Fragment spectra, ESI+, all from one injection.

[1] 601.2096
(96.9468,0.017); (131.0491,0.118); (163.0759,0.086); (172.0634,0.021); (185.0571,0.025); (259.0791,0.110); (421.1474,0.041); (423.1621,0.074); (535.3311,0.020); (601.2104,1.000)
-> Likely formula C25H38O15 ([M+Na]+, ion C25H38NaO15+). (p = 0.75). tR 101 s.
Peak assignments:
- 131.0491 = C9H7O+
- 163.0759 = C10H11O2+
- 185.0571 = C10H10NaO2+
- 259.0791 = C9H16NaO7+
- 421.1474 = C19H26NaO9+
- 423.1621 = C19H28NaO9+
- 601.2104 = precursor

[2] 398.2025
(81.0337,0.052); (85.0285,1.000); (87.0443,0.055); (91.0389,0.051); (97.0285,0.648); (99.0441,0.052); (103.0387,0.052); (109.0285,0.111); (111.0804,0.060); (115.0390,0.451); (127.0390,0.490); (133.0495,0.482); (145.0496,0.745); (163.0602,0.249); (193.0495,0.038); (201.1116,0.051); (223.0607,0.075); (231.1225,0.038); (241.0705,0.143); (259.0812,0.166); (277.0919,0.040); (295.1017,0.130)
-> [M+NH4]+ of C16H28O10; a weak lead is C=C(C)CCOC1OC(COC2OCC(O)C(O)C2O)C(O)C(O)C1O or something close to it. Likely class: Fatty Acyls. (p = 0.52). tR 105 s.
Ranked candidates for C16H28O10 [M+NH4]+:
- C=C(C)CCOC1OC(COC2OCC(O)C(O)C2O)C(O)C(O)C1O (0.08)
- C=C(C)CCOC1OC(COC2OC(CO)C(O)C2O)C(O)C(O)C1O (0.05)
- CCC=CCOC1OC(COC2OCC(O)C(O)C2O)C(O)C(O)C1O (0.05)
- not listed (0.82)
Peak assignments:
- 81.0337 = C5H5O+
- 85.0285 = C4H5O2+
- 87.0443 = C4H7O2+
- 91.0389 = C3H7O3+
- 97.0285 = C5H5O2+
- 99.0441 = C5H7O2+
- 103.0387 = C4H7O3+
- 109.0285 = C6H5O2+
- 111.0804 = C7H11O+
- 115.0390 = C5H7O3+
- 127.0390 = C6H7O3+
- 133.0495 = C5H9O4+
- 145.0496 = C6H9O4+
- 163.0602 = C6H11O5+
- 201.1116 = C10H17O4+
- 295.1017 = C11H19O9+

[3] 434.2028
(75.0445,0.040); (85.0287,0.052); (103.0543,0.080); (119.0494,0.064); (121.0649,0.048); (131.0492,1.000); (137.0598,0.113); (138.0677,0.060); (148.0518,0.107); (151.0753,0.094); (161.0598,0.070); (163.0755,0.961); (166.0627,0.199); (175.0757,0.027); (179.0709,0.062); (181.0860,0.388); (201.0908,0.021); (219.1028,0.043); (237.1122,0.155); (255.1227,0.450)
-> [M+NH4]+ of C19H28O10; a weak lead is COc1cc(C=CCO)ccc1OC(CO)COC1OC(CO)C(O)C(O)C1O or something close to it. (p = 0.52). tR 107 s.
Ranked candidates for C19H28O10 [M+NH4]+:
- COc1cc(C=CCO)ccc1OC(CO)COC1OC(CO)C(O)C(O)C1O (0.28)
- COc1cc(C=CCOC(CO)COC2OC(CO)C(O)C(O)C2O)ccc1O (0.13)
- not listed (0.59)
Peak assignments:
- 75.0445 = C3H7O2+
- 85.0287 = C4H5O2+
- 103.0543 = C8H7+
- 119.0494 = C8H7O+
- 121.0649 = C8H9O+
- 131.0492 = C9H7O+
- 137.0598 = C8H9O2+
- 148.0518 = C9H8O2+•
- 151.0753 = C9H11O2+
- 161.0598 = C10H9O2+
- 163.0755 = C10H11O2+
- 166.0627 = C9H10O3+•
- 179.0709 = C10H11O3+
- 181.0860 = C10H13O3+
- 237.1122 = C13H17O4+
- 255.1227 = C13H19O5+

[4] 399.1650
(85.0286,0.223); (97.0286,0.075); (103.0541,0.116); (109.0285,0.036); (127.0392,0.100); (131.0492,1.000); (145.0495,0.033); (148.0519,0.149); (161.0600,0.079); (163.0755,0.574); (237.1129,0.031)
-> [M+H-H2O]+ of C19H28O10; a weak lead is COc1cc(C=CCO)ccc1OC(CO)COC1OC(CO)C(O)C(O)C1O or something close to it. (p = 0.51). tR 108 s.
Ranked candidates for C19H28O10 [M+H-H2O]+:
- COc1cc(C=CCO)ccc1OC(CO)COC1OC(CO)C(O)C(O)C1O (0.14)
- COc1cc(C=CCOC(CO)COC2OC(CO)C(O)C(O)C2O)ccc1O (0.04)
- not listed (0.82)
Peak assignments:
- 85.0286 = C4H5O2+
- 97.0286 = C5H5O2+
- 103.0541 = C8H7+
- 127.0392 = C6H7O3+
- 131.0492 = C9H7O+
- 148.0519 = C9H8O2+•
- 161.0600 = C10H9O2+
- 163.0755 = C10H11O2+

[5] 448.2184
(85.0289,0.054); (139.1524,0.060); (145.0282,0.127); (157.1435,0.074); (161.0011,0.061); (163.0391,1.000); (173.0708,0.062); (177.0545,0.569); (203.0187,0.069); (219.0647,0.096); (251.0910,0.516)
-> Tentative composition C20H34NO10+. A better scan would help confirm this. (p = 0.74). tR 111 s.
Peak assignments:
- 85.0289 = C4H5O2+
- 145.0282 = C9H5O2+
- 163.0391 = C9H7O3+
- 177.0545 = C10H9O3+
- 203.0187 = C7H7O7+
- 219.0647 = C12H11O4+

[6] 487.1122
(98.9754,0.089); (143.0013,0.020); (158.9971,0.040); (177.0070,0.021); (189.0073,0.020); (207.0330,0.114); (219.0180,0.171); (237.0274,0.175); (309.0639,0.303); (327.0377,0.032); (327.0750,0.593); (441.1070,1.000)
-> Reads as metal adduct ion. (p = 0.55). tR 111 s.

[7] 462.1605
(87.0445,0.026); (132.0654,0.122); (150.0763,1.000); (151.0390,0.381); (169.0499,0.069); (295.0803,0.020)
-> Tentative composition C23H28NO7S+. This ion alone may not settle the call. (p = 0.55). tR 111 s.
Peak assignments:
- 132.0654 = C5H10NO3+
- 150.0763 = C5H12NO4+
- 151.0390 = C8H7O3+
- 169.0499 = C8H9O4+

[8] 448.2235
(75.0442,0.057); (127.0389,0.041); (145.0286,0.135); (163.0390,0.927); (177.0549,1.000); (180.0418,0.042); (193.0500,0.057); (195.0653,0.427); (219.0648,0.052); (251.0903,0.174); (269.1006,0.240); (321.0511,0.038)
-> Tentative formulas, best first: C26H30N3O4+ 0.74. Top candidate: [M+H]+ of C26H29N3O4. Under C26H30N3O4+: peaks explained: 219.0648 C12H11O4+, 195.0653 C10H11O4+, 193.0500 C10H9O4+, 177.0549 C10H9O3+, 163.0390 C9H7O3+, 145.0286 C9H5O2+, 127.0389 C6H7O3+, 75.0442 C3H7O2+. tR 112 s.

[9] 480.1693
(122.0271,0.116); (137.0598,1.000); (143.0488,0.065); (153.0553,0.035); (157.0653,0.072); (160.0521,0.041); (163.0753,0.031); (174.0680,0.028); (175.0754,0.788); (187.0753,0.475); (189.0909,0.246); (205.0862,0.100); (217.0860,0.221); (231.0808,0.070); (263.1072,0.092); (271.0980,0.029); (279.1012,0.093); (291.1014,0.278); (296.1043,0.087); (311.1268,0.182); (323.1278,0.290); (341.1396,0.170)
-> Likely formula C23H29NO8S ([M+H]+, ion C23H30NO8S+). (p = 0.89). tR 112 s.
Ranked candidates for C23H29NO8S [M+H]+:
- COc1cc(C2OCC(C(SCC(N)C(=O)O)c3ccc(O)c(OC)c3)C2CO)ccc1O (in silico) (0.16)
- not listed (0.84)
Peak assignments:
- 122.0271 = C3H8NO2S+
- 137.0598 = C8H9O2+
- 143.0488 = C10H7O+
- 157.0653 = C11H9O+
- 175.0754 = C11H11O2+
- 187.0753 = C12H11O2+
- 189.0909 = C12H13O2+
- 205.0862 = C12H13O3+
- 217.0860 = C13H13O3+
- 231.0808 = C17H11O+
- 263.1072 = C18H15O2+
- 279.1012 = C18H15O3+
- 311.1268 = C19H19O4+
- 323.1278 = C20H19O4+
- 341.1396 = C20H21O5+

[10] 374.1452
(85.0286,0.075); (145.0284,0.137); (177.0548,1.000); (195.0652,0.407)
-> [M+NH4]+ of C16H20O9; a weak lead is COc1cc(C=CC(=O)O)ccc1OC1OC(CO)C(O)C(O)C1O or something close to it. Likely class: Organooxygen compounds. (p = 0.61). tR 115 s.
Ranked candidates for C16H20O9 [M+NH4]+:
- COc1cc(C=CC(=O)O)ccc1OC1OC(CO)C(O)C(O)C1O (0.61)
- Feruloyl Hexoside, COc1cc(C=CC(=O)OC2OC(CO)C(O)C(O)C2O)ccc1O (0.12)
- not listed (0.27)
Peak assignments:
- 85.0286 = C4H5O2+
- 145.0284 = C9H5O2+
- 177.0548 = C10H9O3+
- 195.0652 = C10H11O4+

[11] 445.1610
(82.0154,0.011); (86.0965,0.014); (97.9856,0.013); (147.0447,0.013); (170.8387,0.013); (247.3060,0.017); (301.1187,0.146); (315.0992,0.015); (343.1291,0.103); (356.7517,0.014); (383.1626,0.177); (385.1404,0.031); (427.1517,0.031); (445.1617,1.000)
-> Reads as metal adduct ion. (p = 0.72). tR 118 s.

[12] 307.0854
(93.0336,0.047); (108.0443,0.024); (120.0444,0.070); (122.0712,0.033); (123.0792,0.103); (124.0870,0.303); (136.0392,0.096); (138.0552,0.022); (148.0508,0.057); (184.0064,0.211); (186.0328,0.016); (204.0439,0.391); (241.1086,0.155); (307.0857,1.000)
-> [M+H]+ of C13H14N4O3S, probably Cc1cc(C)nc(NS(=O)(=O)c2ccc(NC=O)cc2)n1. (p = 0.73). tR 119 s.
Ranked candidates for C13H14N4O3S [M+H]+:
- Cc1cc(C)nc(NS(=O)(=O)c2ccc(NC=O)cc2)n1 (0.73)
- not listed (0.27)
Peak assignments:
- 93.0336 = C6H5O+
- 108.0443 = C6H6NO+
- 120.0444 = C7H6NO+ (*c1ccc(NC=O)cc1)
- 122.0712 = C6H8N3+ (*Nc1nc(C)cc(C)n1)
- 123.0792 = C6H9N3+•
- 124.0870 = C6H10N3+ (*Nc1nc(C)cc(C)n1)
- 136.0392 = C7H6NO2+
- 138.0552 = C7H8NO2+
- 148.0508 = C7H6N3O+
- 184.0064 = C7H6NO3S+ (*S(=O)(=O)c1ccc(NC=O)cc1)
- 204.0439 = C6H10N3O3S+
- 241.1086 = C13H13N4O+ loss of H2O2S
- 307.0857 = precursor

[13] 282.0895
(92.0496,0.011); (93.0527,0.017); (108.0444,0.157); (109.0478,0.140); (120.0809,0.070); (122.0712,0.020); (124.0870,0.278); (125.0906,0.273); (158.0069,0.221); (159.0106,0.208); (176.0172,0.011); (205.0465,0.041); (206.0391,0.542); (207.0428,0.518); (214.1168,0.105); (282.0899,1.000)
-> Small ions: 124.0870 C6H10N3+, 120.0809 C8H10N+, 108.0444 C6H6NO+. tR 120 s.

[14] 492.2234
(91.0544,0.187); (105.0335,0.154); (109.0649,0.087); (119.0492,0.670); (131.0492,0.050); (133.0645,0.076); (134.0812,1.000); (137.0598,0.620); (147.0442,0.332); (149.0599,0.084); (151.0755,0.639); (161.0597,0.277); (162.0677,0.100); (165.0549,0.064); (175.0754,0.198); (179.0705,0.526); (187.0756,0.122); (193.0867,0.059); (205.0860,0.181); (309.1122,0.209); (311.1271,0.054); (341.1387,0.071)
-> Tentative formulas, best first: C25H34NO9+ 0.83. Top candidate: [M+NH4]+ of C25H30O9. Under C25H34NO9+: fragment formulas: 341.1387 C20H21O5+, 311.1271 C19H19O4+, 205.0860 C12H13O3+, 193.0867 C11H13O3+, 187.0756 C12H11O2+, 179.0705 C10H11O3+, 175.0754 C11H11O2+, 165.0549 C9H9O3+, 161.0597 C10H9O2+, 151.0755 C9H11O2+, 149.0599 C9H9O2+, 147.0442 C9H7O2+, 137.0598 C8H9O2+, 133.0645 C9H9O+, 131.0492 C9H7O+, 119.0492 C8H7O+, 109.0649 C7H9O+, 105.0335 C7H5O+, 91.0544 C7H7+. tR 122 s.

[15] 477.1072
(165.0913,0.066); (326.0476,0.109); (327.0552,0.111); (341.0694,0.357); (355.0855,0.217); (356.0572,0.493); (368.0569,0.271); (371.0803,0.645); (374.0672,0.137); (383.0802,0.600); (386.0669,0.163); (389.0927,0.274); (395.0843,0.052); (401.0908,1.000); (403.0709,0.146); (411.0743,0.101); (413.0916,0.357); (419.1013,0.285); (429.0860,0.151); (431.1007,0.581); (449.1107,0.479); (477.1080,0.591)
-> Losses from the precursor: CH2O2 to 431.1007, CH2O2 + H2O to 413.0916. Small ions: 165.0913 C10H13O2+. Tentative formulas, best first: C19H25O12S+ 0.25. tR 126 s.

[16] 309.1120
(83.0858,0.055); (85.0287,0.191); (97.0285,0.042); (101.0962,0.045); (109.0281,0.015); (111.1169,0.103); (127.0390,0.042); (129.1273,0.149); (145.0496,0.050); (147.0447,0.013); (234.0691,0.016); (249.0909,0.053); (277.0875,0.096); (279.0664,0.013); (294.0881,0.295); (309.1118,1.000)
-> Losses from the precursor: C2H4O2 to 249.0909. Tentative formulas, best first: C19H17O4+ 0.80; C11H21N2O6S+ 0.20. Top candidate: [M+H]+ of C19H16O4. Under C19H17O4+: fragment formulas: 279.0664 C17H11O4+, 249.0909 C17H13O2+, 147.0447 C9H7O2+, 145.0496 C6H9O4+, 127.0390 C6H7O3+, 109.0281 C6H5O2+, 97.0285 C5H5O2+, 85.0287 C4H5O2+. tR 126 s.

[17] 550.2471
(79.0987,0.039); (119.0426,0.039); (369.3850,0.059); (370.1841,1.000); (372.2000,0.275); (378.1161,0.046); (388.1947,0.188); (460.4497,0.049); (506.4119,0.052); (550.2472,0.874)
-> Likely formula C22H41NO13 ([M+Na]+, ion C22H41NNaO13+). (p = 0.74). tR 127 s.
Peak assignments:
- 370.1841 = C16H29NNaO7+
- 372.2000 = C16H31NNaO7+
- 388.1947 = C16H31NNaO8+
- 550.2472 = precursor

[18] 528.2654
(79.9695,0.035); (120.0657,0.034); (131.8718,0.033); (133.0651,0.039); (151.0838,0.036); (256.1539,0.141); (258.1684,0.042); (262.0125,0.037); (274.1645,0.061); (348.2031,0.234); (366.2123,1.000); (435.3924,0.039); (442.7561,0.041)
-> Likely formula C22H41NO13 ([M+H]+, ion C22H42NO13+). (p = 0.84). tR 128 s.
Peak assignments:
- 256.1539 = C13H22NO4+
- 274.1645 = C13H24NO5+
- 348.2031 = C16H30NO7+
- 366.2123 = C16H32NO8+

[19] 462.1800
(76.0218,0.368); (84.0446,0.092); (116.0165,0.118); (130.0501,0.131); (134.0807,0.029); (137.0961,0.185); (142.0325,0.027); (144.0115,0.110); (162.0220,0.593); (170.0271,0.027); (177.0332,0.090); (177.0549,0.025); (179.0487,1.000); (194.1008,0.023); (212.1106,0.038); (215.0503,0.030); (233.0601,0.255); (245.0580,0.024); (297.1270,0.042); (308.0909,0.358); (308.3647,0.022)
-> Small ions: 137.0961 C9H13O+, 130.0501 C5H8NO3+, 84.0446 C4H6NO+. tR 128 s.

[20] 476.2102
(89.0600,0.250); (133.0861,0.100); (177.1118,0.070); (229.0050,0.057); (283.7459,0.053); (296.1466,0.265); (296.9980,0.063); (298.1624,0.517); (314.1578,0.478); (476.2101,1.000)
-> Tentative composition C19H35NNaO11+. (p = 0.60). tR 129 s.
Peak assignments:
- 89.0600 = C4H9O2+
- 133.0861 = C6H13O3+
- 177.1118 = C8H17O4+
- 296.1466 = C13H23NNaO5+
- 298.1624 = C13H25NNaO5+
- 314.1578 = C13H25NNaO6+
- 476.2101 = precursor

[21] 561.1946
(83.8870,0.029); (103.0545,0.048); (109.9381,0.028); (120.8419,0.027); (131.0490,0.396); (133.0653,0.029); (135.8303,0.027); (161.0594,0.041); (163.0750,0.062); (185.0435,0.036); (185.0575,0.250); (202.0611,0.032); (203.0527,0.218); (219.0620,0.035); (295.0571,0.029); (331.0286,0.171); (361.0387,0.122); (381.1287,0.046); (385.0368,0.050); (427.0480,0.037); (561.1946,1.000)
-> [M+Na]+ of C26H34O12; a weak lead is COc1cc(C(OC2OC(CO)C(O)C(O)C2O)C(CO)Oc2ccc(C=CCO)cc2OC)ccc1O or something close to it. (p = 0.51). tR 130 s.
Ranked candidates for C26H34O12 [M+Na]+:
- COc1cc(C(OC2OC(CO)C(O)C(O)C2O)C(CO)Oc2ccc(C=CCO)cc2OC)ccc1O (0.24)
- COc1ccc(C(OC2OC(CO)C(O)C(O)C2O)C(CO)Oc2ccc(C=CCO)cc2OC)cc1O (0.03)
- not listed (0.73)
Peak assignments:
- 103.0545 = C8H7+
- 131.0490 = C9H7O+
- 133.0653 = C9H9O+
- 161.0594 = C10H9O2+
- 163.0750 = C10H11O2+
- 185.0575 = C10H10NaO2+
- 203.0527 = C6H12NaO6+
- 219.0620 = C10H12NaO4+
- 295.0571 = C15H12NaO5+
- 361.0387 = C11H14NaO12+
- 385.0368 = C13H14NaO12+
- 561.1946 = precursor

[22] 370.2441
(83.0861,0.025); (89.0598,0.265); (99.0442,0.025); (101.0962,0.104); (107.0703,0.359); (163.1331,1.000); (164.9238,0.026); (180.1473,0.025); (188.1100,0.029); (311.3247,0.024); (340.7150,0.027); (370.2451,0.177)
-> Tentative formulas, best first: C16H36NO8+ 0.82. Top candidate: [M+NH4]+ of C16H32O8. Under C16H36NO8+: fragments: 163.1331 C8H19O3+, 107.0703 C4H11O3+, 101.0962 C6H13O+, 89.0598 C4H9O2+. tR 132 s.

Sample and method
Organism or sample type: Cucumis melo
Instrument: Q Exactive
Treatment: Pseudomonas 1606 and 3610 together
Material: stem 1
Project: bacterized plants
